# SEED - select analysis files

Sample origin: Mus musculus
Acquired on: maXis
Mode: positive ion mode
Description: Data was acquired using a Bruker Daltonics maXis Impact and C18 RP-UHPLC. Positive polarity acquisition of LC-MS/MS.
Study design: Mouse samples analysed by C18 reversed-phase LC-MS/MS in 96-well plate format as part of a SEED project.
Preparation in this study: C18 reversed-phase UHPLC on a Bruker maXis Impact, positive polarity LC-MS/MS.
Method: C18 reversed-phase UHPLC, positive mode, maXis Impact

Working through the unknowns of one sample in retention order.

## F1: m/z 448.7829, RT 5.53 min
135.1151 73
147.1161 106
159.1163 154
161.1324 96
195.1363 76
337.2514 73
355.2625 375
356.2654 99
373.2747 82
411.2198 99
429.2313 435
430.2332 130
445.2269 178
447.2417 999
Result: Low-mass fragments fit 161.1324 C12H17+, 159.1163 C12H15+, 147.1161 C11H15+. No confident formula. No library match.

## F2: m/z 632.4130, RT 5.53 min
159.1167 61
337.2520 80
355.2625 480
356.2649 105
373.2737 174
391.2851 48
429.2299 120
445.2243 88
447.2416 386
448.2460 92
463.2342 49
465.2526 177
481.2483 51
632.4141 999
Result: Low-mass fragments fit 159.1167 C12H15+. No confident formula. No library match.

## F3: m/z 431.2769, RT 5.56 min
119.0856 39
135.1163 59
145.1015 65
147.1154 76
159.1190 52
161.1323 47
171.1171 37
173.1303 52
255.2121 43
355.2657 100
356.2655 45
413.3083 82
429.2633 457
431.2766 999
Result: Composition C24H40NaO5+; not identified further.

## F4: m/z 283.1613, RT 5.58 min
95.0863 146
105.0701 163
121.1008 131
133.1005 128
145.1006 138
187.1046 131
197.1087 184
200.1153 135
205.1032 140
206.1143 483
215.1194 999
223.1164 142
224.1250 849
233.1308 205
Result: No confident formula. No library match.

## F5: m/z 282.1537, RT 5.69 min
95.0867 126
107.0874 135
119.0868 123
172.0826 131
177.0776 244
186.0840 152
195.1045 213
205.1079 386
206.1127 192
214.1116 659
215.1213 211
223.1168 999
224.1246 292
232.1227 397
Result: No confident formula. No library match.

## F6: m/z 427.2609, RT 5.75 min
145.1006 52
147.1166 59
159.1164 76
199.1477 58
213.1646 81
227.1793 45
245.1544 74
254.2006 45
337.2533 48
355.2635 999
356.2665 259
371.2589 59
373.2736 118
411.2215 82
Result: Low-mass fragments fit 159.1164 C12H15+, 147.1166 C11H15+, 145.1006 C11H13+. No confident formula. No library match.

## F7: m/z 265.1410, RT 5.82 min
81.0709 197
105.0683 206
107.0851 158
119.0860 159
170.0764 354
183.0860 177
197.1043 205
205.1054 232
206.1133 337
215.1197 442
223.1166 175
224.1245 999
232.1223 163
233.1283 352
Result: Low-mass fragments fit 107.0851 C8H11+. No confident formula. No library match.

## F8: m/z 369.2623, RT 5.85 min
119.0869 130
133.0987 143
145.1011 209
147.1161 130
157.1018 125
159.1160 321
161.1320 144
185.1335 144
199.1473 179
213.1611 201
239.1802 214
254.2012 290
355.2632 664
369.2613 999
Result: Low-mass fragments fit 161.1320 C12H17+, 159.1160 C12H15+, 147.1161 C11H15+, 145.1011 C11H13+. No confident formula. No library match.

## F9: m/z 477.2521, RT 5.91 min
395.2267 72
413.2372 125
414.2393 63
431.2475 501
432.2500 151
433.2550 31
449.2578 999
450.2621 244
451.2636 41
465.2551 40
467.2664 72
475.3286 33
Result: Neutral losses: CO to 449.2578, CH2O2 to 431.2475, CH2O2 + H2O to 413.2372. No confident formula. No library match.

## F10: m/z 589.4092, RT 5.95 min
95.0859 128 C7H11+
135.1173 136 C10H15+
149.1314 135 C11H17+
161.1325 110 C12H17+
175.1486 103 C13H19+
199.1472 111 C15H19+
201.1639 239 C15H21+
203.1782 154 C15H23+
219.1732 142 C15H23O+
245.1900 128 C17H25O+
421.3459 999 C30H45O+
422.3506 332
439.3578 464 C30H47O2+
440.3636 208
Result: Ion C35H57O7+, likely [M+H]+ of C35H56O7; structure open.

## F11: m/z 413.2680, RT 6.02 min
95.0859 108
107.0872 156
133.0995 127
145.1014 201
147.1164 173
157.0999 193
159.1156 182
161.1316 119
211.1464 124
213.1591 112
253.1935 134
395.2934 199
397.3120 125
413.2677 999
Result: Tentative composition C24H38NaO4+. This ion alone may not settle the call.

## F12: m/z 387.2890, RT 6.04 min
121.1009 379 C9H13+
131.0850 349 C10H11+
133.1010 541 C10H13+
135.1163 431 C10H15+
145.1004 329 C11H13+
147.1158 690 C11H15+
149.1327 319 C11H17+
159.1169 878 C12H15+
161.1321 619 C12H17+
173.1327 364 C13H17+
199.1477 399 C15H19+
213.1637 455 C16H21+
337.2527 452 C24H33O+
369.2798 999 C25H37O2+
Result: [M+H-2H2O]+ of C25H42O5; probably COC(=O)CCC(C)C1CCC2C3C(O)C(O)C4CC(O)CCC4(C)C3CCC12C or a near isomer.
Possible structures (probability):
  COC(=O)CCC(C)C1CCC2C3C(O)C(O)C4CC(O)CCC4(C)C3CCC12C as [M+H-2H2O]+ 0.23
  COC(=O)CCC(C)C1CCC2C3C(O)CC4(O)CC(O)CCC4(C)C3CCC12C as [M+H-2H2O]+ 0.08
  COC(=O)CCC(C)C1CCC2C3CC(=O)C4CC(O)CCC4(C)C3CCC12C as [M+H-H2O]+ 0.04
  not listed 0.65

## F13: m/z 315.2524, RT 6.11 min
81.0709 721
93.0704 350 C7H9+
95.0860 999 C7H11+
107.0856 390 C8H11+
109.1005 722 C8H13+
119.0851 253 C9H11+
121.1012 526 C9H13+
133.1015 241 C10H13+
135.1174 358 C10H15+
147.1176 296 C11H15+
222.1275 362
231.1330 341
240.1377 418
279.2325 283 C18H31O2+
Result: Ion C18H35O4+, likely [M+H]+ of C18H34O4; structure open.
Possible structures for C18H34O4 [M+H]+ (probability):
  18-hydroxy-(9,10)-epoxy-octadecanoate, O=C(O)CCCCCCCC1OC1CCCCCCCCO 0.11
  not listed 0.89

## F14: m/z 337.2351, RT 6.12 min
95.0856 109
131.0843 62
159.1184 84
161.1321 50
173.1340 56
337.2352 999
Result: Tentative composition C18H34NaO4+. A better scan would help confirm this.

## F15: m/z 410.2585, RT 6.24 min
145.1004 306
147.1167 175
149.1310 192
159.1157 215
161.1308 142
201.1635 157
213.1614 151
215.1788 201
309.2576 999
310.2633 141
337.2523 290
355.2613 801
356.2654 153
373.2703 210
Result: Formula candidates: C25H33FN3O+ (score 0.60, explains 63%). The first would be C25H32FN3O as [M+H]+. Assuming C25H33FN3O+: assigned ions: 337.2523 C24H33O+, 309.2576 C23H33+, 215.1788 C16H23+, 201.1635 C15H21+, 159.1157 C12H15+, 147.1167 C11H15+, 145.1004 C11H13+. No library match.

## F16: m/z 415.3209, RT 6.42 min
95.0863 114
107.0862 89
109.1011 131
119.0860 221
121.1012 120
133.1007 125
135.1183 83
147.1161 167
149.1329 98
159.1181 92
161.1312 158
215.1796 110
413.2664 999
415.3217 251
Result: Composition C27H43O3+; not identified further.

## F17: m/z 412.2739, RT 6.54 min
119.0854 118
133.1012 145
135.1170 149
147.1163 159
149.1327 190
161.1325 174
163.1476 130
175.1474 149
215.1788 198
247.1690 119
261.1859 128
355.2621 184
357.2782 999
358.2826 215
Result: Low-mass fragments fit 163.1476 C12H19+, 161.1325 C12H17+, 149.1327 C11H17+, 147.1163 C11H15+, 135.1170 C10H15+, 133.1012 C10H13+, 119.0854 C9H11+. No confident formula. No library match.

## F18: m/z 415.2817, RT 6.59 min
109.1006 180 C8H13+
133.1012 163 C10H13+
135.1152 129
145.1008 121 C11H13+
147.1190 155
161.1323 172 C12H17+
215.1782 179 C16H23+
247.1689 135 C16H23O2+
357.2794 334 C24H37O2+
358.2829 140
395.2265 115
397.3130 162
413.2641 578
415.2824 999 C24H40NaO4+ precursor
Result: Composition C24H40NaO4+; not identified further.

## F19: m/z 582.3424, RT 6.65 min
146.0599 999 C9H8NO+
147.0634 143
159.1174 47 C12H15+
174.0551 594 C10H8NO2+
175.0573 105
192.0657 919 C10H10NO3+
193.0678 136
227.1794 63 C17H23+
245.1539 52 C16H21O2+
319.2381 45
355.2642 648 C24H35O2+
356.2665 225
357.2759 65
431.2482 47
Result: Ion C34H48NO7+, likely [M+H]+ of C34H47NO7; structure open. A better scan would help confirm this.
Possible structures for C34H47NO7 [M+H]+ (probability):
  CC(CCC(=O)O)C1CCC2C3C(O)CC4CC(OC(=O)CC5C(=O)Nc6ccccc65)CCC4(C)C3CC(O)C12C (in silico) 0.18
  not listed 0.82

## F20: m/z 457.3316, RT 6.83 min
95.0859 398 C7H11+
119.0858 330 C9H11+
121.0997 328
135.1163 392 C10H15+
147.1155 464
149.0961 999 C10H13O+
159.1174 397 C12H15+
161.1325 443 C12H17+
175.1477 427 C13H19+
185.1324 375 C14H17+
187.1458 376
189.1644 443 C14H21+
233.1543 345 C15H21O2+
439.3204 357 C29H43O3+
Result: Ion C29H45O4+, likely [M+H]+ of C29H44O4; structure open.
Possible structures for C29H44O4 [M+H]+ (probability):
  30-Norhederagenin, C=C1CCC2(C(=O)O)CCC3(C)C(=CCC4C5(C)CCC(O)C(C)(CO)C5CCC43C)C2C1 0.14
  not listed 0.86

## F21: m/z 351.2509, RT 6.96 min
69.0737 22
123.0438 192 C7H7O2+
305.2450 30 C18H34NaO2+
333.2428 48
349.2355 33
351.2505 999 C19H36NaO4+ precursor
Result: Tentative composition C19H36NaO4+.
Possible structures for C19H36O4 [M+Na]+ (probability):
  bis(2-ethylhexyl) propanedioate, CCCCC(CC)COC(=O)CC(=O)OCC(CC)CCCC 0.33
  diethyl 2,2-dihexylpropanedioate, CCCCCCC(CCCCCC)(C(=O)OCC)C(=O)OCC 0.03
  not listed 0.64

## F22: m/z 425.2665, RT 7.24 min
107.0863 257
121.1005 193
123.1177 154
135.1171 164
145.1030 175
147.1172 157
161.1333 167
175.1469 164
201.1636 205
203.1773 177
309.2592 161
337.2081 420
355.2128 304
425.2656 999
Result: Tentative composition C25H38NaO4+.

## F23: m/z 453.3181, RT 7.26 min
93.0697 30 C7H9+
95.0874 29
109.1015 28 C8H13+
115.0372 130 C3H8NaO3+
133.1003 38 C10H13+
137.0585 25
147.1158 30 C11H15+
187.1458 22
189.1596 39
199.1477 21 C15H19+
203.1775 27
337.2072 25
361.2733 24 C23H37O3+
453.3187 999 C24H46NaO6+ precursor
Result: Tentative composition C24H46NaO6+.

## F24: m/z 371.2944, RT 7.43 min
95.0859 520 C7H11+
107.0857 630 C8H11+
109.1020 532 C8H13+
119.0855 620 C9H11+
121.1013 406 C9H13+
133.1008 606 C10H13+
135.1162 429 C10H15+
147.1159 825 C11H15+
149.1327 562 C11H17+
159.1165 394 C12H15+
161.1312 633
201.1620 409
215.1786 571 C16H23+
371.2927 999 C25H39O2+ precursor
Result: [M+H-2H2O]+ of C25H42O4; probably Methyl Deoxycholate, COC(=O)CCC(C)C1CCC2C3CCC4CC(O)CCC4(C)C3CC(O)C12C or a near isomer.
Possible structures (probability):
  Methyl Deoxycholate, COC(=O)CCC(C)C1CCC2C3CCC4CC(O)CCC4(C)C3CC(O)C12C as [M+H-2H2O]+ 0.38
  COC(=O)CCC(C)C1CCC2C3C(O)CC4CC(O)CCC4(C)C3CCC12C as [M+H-2H2O]+ 0.06
  COC(=O)CCC(C)C1CCC2C3CCC4C=CCCC4(C)C3CC(O)C12C as [M+H-H2O]+ 0.05
  COC(=O)CCC(C)C1CCC2C3CCC4CC(O)CCC4(C)C3C(O)CC12C as [M+H-2H2O]+ 0.05
  CC(CCC(=O)O)C1(C)CCC2C3C(O)CC4CC(O)CCC4(C)C3CCC21C as [M+H-2H2O]+ 0.03
  not listed 0.43

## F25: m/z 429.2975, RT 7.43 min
95.0840 49
107.0867 39
119.0859 61 C9H11+
149.0952 235 C10H13O+
159.1176 70 C12H15+
161.1341 47
173.1346 48
175.1481 40 C13H19+
201.1596 39
255.2093 45 C19H27+
271.2060 38 C19H27O+
273.2242 50
427.2818 92
429.2976 999 C25H42NaO4+ precursor
Result: Tentative composition C25H42NaO4+.

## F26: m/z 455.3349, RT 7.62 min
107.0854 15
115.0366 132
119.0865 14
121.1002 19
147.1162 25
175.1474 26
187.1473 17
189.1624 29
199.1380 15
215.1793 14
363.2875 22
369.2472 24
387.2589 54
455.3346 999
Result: Low-mass fragments fit 147.1162 C11H15+, 107.0854 C8H11+. No confident formula. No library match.

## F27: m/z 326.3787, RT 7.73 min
77.0071 34
81.0704 29
109.1017 41
147.1122 26
184.2084 31
186.2212 238 C12H28N+
326.3781 999 C22H48N+ precursor
Result: Tentatively Didecyl-dimethylammonium, CCCCCCCCCC[N+](C)(C)CCCCCCCCCC or a related isomer (C22H48N, [M]+).
Possible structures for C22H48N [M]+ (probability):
  Didecyl-dimethylammonium, CCCCCCCCCC[N+](C)(C)CCCCCCCCCC 0.58
  not listed 0.42

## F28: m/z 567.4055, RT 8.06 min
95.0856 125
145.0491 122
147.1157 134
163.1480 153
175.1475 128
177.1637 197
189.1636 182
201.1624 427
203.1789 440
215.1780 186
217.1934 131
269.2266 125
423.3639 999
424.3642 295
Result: Tentative composition C36H55O5+.

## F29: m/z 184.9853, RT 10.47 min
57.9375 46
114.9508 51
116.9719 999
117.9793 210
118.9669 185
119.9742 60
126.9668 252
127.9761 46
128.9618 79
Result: Reads as inorganic or metal-containing ion.
